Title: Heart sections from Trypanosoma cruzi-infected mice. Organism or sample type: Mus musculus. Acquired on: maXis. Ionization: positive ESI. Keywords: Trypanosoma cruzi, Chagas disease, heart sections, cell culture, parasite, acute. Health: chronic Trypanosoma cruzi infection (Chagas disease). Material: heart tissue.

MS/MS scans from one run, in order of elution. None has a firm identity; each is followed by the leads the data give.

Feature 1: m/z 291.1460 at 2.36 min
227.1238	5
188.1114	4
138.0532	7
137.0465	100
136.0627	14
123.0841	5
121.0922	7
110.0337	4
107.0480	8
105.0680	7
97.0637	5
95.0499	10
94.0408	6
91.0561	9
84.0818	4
Ion C14H19N4O3+, likely [M+H]+ of C14H18N4O3; structure open. This scan alone may not settle the call. (p = 0.76).
Fragment ions: 84.0818 C5H10N+; 91.0561 C7H7+; 94.0408 C4H4N3+; 95.0499 C6H7O+; 110.0337 C4H4N3O+; 137.0465 C5H5N4O+

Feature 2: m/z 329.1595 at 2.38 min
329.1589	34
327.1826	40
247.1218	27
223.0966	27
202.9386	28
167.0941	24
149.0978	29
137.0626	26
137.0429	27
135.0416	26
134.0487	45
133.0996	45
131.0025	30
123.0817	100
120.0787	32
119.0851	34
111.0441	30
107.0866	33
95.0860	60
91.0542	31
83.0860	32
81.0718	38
Tentative composition C16H25O7+. This scan alone may not settle the call. (p = 0.76).
Fragment ions: 81.0718 C6H9+; 83.0860 C6H11+; 91.0542 C7H7+; 95.0860 C7H11+; 107.0866 C8H11+; 111.0441 C6H7O2+; 119.0851 C9H11+; 123.0817 C8H11O+; 149.0978 C10H13O+; 223.0966 C12H15O4+; 329.1589 C16H25O7+ precursor

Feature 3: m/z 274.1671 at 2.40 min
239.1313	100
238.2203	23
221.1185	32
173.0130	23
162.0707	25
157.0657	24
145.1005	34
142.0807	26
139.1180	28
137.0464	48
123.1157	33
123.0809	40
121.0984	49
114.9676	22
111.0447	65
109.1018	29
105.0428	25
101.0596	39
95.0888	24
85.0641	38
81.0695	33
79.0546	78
Tentative composition C13H24NO5+. The call may need more than this one scan. (p = 0.58).
Fragment ions: 79.0546 C6H7+; 81.0695 C6H9+; 85.0641 C5H9O+; 101.0596 C5H9O2+; 109.1018 C8H13+; 111.0447 C6H7O2+; 123.0809 C8H11O+; 123.1157 C9H15+; 137.0464 C4H9O5+; 145.1005 C11H13+; 157.0657 C11H9O+; 221.1185 C13H17O3+ (loss of 2 H2O + NH3)

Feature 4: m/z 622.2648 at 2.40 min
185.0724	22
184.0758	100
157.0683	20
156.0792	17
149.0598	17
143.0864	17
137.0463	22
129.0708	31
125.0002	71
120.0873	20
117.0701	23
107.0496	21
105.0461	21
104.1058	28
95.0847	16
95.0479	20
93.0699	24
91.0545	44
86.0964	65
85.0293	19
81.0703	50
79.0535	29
Fragments with one fitting formula: 143.0864 C11H11+, 129.0708 C10H9+, 104.1058 C5H14NO+, 86.0964 C5H12N+, 85.0293 C4H5O2+.

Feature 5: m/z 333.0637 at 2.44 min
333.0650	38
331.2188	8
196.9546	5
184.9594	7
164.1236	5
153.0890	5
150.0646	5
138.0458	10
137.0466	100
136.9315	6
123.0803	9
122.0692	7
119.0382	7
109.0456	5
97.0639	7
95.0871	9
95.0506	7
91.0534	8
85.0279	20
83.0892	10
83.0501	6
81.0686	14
[M+Na]+ of C12H14N4O4S; a weak lead is Sulfadimethoxine, COc1cc(NS(=O)(=O)c2ccc(N)cc2)nc(OC)n1 or something close to it. This ion alone may not settle the call. (p = 0.68).
Fragment ions: 83.0501 C5H7O+; 95.0506 C6H7O+; 95.0871 C7H11+; 122.0692 C4H9N3Na+; 123.0803 C8H11O+; 137.0466 C5H5N4O+; 150.0646 C5H9N3NaO+; 333.0650 C12H14N4NaO4S+ precursor

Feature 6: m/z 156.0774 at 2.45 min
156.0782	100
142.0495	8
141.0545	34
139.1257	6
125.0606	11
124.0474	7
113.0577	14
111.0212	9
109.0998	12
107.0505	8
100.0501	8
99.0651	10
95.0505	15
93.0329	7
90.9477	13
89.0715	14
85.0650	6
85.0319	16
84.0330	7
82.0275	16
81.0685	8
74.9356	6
The ion is C6H10N3O2+. This scan alone may not settle the call.

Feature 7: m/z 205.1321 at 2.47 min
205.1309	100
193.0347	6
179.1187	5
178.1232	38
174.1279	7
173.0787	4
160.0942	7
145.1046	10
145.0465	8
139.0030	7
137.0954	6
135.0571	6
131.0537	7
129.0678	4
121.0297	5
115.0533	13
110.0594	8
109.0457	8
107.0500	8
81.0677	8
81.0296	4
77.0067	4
Mass differences fit HCN to 178.1232. Tentative formulas, best first: C12H17N2O+ (46% of fragment height).

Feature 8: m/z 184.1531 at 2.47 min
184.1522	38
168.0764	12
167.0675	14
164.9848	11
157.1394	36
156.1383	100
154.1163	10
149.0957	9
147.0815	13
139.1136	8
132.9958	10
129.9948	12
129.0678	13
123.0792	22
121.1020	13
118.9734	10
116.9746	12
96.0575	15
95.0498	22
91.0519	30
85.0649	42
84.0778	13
Unknown.

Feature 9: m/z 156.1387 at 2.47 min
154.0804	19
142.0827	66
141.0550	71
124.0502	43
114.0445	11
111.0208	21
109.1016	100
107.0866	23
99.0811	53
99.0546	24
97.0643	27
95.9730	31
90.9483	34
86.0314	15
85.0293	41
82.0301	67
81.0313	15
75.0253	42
Tentative composition C9H18NO+.

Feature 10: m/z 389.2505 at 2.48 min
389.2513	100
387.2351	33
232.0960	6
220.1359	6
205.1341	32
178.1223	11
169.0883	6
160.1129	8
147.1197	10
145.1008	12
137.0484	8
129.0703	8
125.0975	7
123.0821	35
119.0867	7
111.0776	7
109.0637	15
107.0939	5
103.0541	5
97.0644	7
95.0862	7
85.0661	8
Fragments with one fitting formula: 160.1129 C11H14N+, 95.0862 C7H11+.

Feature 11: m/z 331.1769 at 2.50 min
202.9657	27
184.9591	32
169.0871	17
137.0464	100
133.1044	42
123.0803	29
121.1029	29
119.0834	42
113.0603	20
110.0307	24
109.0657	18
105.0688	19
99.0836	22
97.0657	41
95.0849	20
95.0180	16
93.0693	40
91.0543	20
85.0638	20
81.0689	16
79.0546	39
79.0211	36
Tentative composition C16H27O7+. This ion alone may not settle the call. (p = 0.68).
Fragment ions: 79.0546 C6H7+; 81.0689 C6H9+; 85.0638 C5H9O+; 91.0543 C7H7+; 93.0693 C7H9+; 95.0849 C7H11+; 97.0657 C6H9O+; 105.0688 C8H9+; 109.0657 C7H9O+; 113.0603 C6H9O2+; 121.1029 C9H13+; 123.0803 C8H11O+; 137.0464 C4H9O5+; 169.0871 C9H13O3+

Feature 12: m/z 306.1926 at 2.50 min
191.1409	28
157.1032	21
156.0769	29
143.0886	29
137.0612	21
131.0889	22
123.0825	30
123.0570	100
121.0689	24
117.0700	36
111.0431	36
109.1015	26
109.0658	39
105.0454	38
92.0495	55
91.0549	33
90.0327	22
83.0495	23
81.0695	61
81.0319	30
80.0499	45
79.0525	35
Fragments with one fitting formula: 123.0825 C8H11O+, 91.0549 C7H7+.

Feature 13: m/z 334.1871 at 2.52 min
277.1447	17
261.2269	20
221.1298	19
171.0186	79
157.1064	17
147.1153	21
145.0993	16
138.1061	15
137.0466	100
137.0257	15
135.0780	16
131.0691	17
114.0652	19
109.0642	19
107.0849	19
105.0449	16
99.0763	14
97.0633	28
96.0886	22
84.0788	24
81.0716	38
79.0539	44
Tentative composition C15H28NO7+. The call may need more than this one scan. (p = 0.53).
Fragment ions: 79.0539 C6H7+; 81.0716 C6H9+; 97.0633 C6H9O+; 107.0849 C8H11+; 109.0642 C7H9O+; 131.0691 C6H11O3+; 137.0466 C4H9O5+

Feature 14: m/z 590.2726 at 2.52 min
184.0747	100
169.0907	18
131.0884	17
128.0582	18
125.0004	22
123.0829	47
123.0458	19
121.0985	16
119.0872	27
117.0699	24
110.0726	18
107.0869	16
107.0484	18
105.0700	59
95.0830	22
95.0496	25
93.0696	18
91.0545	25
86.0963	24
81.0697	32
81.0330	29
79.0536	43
Fragments with one fitting formula: 107.0869 C8H11+, 86.0963 C5H12N+.

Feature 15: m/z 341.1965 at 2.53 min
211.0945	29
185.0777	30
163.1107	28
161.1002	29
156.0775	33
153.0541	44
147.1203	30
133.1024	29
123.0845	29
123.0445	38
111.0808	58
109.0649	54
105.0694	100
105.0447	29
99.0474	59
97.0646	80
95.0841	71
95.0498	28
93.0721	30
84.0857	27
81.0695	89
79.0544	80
Tentative composition C18H29O6+. (p = 0.57).
Fragment ions: 79.0544 C6H7+; 81.0695 C6H9+; 95.0498 C6H7O+; 95.0841 C7H11+; 97.0646 C6H9O+; 105.0694 C8H9+; 109.0649 C7H9O+; 111.0808 C7H11O+; 123.0445 C7H7O2+; 133.1024 C10H13+; 153.0541 C8H9O3+; 163.1107 C11H15O+
